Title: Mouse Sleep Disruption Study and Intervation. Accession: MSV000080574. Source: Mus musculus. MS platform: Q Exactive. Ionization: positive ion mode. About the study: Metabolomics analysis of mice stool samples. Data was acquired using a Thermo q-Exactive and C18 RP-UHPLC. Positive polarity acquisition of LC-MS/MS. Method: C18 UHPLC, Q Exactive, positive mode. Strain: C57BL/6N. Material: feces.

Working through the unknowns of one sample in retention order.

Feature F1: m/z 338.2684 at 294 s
strong (>30%): 62.061 [C2H8NO+] 81.070 [C6H9+] 320.258 [C20H34NO2+ loss of H2O] 321.261
medium (5-30%): 57.070 [C4H9+] 67.055 [C5H7+] 69.070 [C5H9+] 71.086 [C5H11+] 93.070 [C7H9+] 95.086 [C7H11+] 99.081 [C6H11O+] 105.070 [C8H9+] 107.086 [C8H11+] 109.101 [C8H13+] 119.086 [C9H11+] 121.101 [C9H13+] 133.101 [C10H13+] 135.117 [C10H15+] 149.132 [C11H17+] 222.186 [C14H24NO+] 240.196 [C14H26NO2+ loss of C6H10O] 273.700
-> Probably NAE 18:3;O, C20H35NO3, as [M+H]+.

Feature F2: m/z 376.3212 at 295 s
strong (>30%): 91.054 [C7H7+] 376.321 [C24H42NO2+ (precursor)]
medium (5-30%): 58.066 [C3H8N+] 252.123 284.258 [C17H34NO2+ loss of C7H8] 285.261 357.279
weak (<5%): 69.070 81.070 92.057 95.086 96.044 [C5H6NO+] 107.085 109.101 121.101 133.101 135.117 [C10H15+] 147.117 149.132 161.133 308.185 358.282
-> Ion C24H42NO2+, likely [M]+ of C24H42NO2; structure open.

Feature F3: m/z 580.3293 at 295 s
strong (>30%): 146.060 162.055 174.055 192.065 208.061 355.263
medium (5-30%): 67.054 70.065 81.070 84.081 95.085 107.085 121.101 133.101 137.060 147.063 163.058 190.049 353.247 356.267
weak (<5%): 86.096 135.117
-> Small ions: 121.101 C9H13+, 107.085 C8H11+, 95.085 C7H11+, 84.081 C5H10N+, 81.070 C6H9+, 70.065 C4H8N+, 67.054 C5H7+. Formula candidates: C31H50NO7S+, score 0.15.

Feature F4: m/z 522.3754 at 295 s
strong (>30%): 85.029 [C4H5O2+] 123.044 [C7H7O2+] 522.379 [C30H52NO6+ (precursor)]
medium (5-30%): 60.081 [C3H10N+] 81.070 [C6H9+] 95.086 [C7H11+] 109.101 [C8H13+] 137.059 [C8H9O2+] 149.096 [C10H13O+] 163.075 [C10H11O2+] 184.074 189.127 [C13H17O+] 361.274 [C23H37O3+] 362.277 447.346 [C28H47O4+ loss of C2H5NO2] 463.305 [C27H43O6+ loss of C3H9N]
weak (<5%): 67.055 75.027 84.081 [C5H10N+] 107.085 144.102 [C7H14NO2+] 373.275 [C24H37O3+]
-> Ion C30H52NO6+, likely [M+H]+ of C30H51NO6; structure open.
Chance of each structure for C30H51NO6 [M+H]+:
  C[N+](C)(C)CC(CC(=O)[O-])OC(=O)CCCCCCCCCCCCCCCCc1cc(O)cc(O)c1 (in silico), p=0.13
  CC(CCCCCCCCCCCCCCc1cc(O)cc(O)c1)C(=O)OC(CC(=O)[O-])C[N+](C)(C)C (in silico), p=0.04
  not listed, p=0.83

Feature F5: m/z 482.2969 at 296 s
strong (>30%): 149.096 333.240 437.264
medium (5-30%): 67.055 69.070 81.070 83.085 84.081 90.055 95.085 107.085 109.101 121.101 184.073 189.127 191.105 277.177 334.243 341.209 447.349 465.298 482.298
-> Small ions: 121.101 C9H13+, 109.101 C8H13+, 107.085 C8H11+, 95.085 C7H11+, 90.055 C3H8NO2+, 84.081 C5H10N+, 83.085 C6H11+, 81.070 C6H9+, 69.070 C5H9+, 67.055 C5H7+.

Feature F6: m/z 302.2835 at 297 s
strong (>30%): 91.054 [C7H7+] 302.283 [C21H36N+ (precursor)]
medium (5-30%): 58.066 [C3H8N+] 210.222 [C14H28N+ loss of C7H8]
weak (<5%): 92.058 95.085 211.225
-> Ion C21H36N+, likely [M]+ of C21H36N; structure open.
Chance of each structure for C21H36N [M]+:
  C=CCCCCCCCCCC[N+](C)(C)Cc1ccccc1 (in silico), p=0.23
  not listed, p=0.77

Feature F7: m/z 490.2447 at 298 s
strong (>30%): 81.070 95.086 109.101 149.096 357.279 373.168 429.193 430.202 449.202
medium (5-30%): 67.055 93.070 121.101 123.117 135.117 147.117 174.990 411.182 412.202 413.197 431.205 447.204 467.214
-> Small ions: 147.117 C11H15+, 135.117 C10H15+, 123.117 C9H15+, 121.101 C9H13+, 109.101 C8H13+, 95.086 C7H11+, 93.070 C7H9+, 81.070 C6H9+, 67.055 C5H7+.

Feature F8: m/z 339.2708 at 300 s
strong (>30%): 62.060 321.258 [C24H33+ loss of H2O] 339.267 [C24H35O+ (precursor)]
medium (5-30%): 81.070 [C6H9+] 93.070 [C7H9+] 95.086 [C7H11+] 107.085 [C8H11+] 109.101 [C8H13+] 121.101 [C9H13+] 133.101 [C10H13+] 135.117 [C10H15+] 147.117 [C11H15+] 149.096 [C10H13O+] 149.133 [C11H17+] 159.117 [C12H15+] 175.112 [C12H15O+] 189.128 [C13H17O+] 196.133 214.144 227.179 [C17H23+] 320.259 322.262
-> A weak lead: FA 24:6, C24H36O2, [M+H-H2O]+.
